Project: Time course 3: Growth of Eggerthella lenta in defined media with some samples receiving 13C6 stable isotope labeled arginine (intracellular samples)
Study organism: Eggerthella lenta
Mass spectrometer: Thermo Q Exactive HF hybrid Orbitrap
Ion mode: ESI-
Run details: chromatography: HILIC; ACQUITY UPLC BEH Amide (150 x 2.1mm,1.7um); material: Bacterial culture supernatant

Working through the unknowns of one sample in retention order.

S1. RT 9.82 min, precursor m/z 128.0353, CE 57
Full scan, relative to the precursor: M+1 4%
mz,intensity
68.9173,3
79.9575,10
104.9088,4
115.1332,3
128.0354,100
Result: Tentative composition C5H6NO3-.

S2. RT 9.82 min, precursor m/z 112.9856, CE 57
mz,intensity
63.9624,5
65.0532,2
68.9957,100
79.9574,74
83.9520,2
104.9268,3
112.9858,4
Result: Tentatively Trifluoroacetic acid, O=C(O)C(F)(F)F (C2HF3O2, [M-H]-). Class: Carboxylic acids and derivatives. Estimated probability 0.53. The spectrum may be mixed.
Peaks: 68.9957: CF3-; 112.9858: C2F3O2- precursor
Possible structures for C2HF3O2 [M-H]- (probability): 0.53 Trifluoroacetic acid, O=C(O)C(F)(F)F; 0.06 2,2-difluoro-2-hydroxyacetyl fluoride, O=C(F)C(O)(F)F; 0.03 3,3,4-trifluorodioxetane, FC1OOC1(F)F; 0.38 other

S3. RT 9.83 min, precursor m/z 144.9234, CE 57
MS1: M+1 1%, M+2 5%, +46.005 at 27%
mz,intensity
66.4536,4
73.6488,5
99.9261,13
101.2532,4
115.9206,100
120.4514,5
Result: Likely inorganic or metal-containing ion. Estimated probability 0.80.

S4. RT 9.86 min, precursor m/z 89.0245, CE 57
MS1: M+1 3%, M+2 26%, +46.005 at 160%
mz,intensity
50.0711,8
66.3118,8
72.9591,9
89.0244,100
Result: Composition C3H5O3-; not identified further. This scan alone may not settle the call.

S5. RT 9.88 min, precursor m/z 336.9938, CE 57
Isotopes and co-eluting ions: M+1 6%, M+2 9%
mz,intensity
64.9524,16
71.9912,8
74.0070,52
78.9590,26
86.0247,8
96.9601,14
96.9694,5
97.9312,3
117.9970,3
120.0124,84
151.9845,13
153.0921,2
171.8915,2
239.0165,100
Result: Precursor loses H3PO4 to 239.0165. Ranked ion formulas (unconfirmed): C8H11N4O5P2S-, score 0.22.

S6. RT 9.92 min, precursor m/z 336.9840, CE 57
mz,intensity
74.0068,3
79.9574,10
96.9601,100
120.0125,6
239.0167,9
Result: Likely inorganic or metal-containing ion. Estimated probability 0.80. The spectrum may be mixed.

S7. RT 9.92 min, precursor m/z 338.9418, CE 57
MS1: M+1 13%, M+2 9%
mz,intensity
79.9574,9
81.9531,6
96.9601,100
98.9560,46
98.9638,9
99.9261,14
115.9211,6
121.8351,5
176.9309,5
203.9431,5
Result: Likely inorganic or metal-containing ion. Estimated probability 0.80.

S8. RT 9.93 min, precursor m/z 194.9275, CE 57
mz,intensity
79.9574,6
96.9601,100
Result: Likely inorganic or metal-containing ion. This scan alone may not settle the call. Estimated probability 0.78.
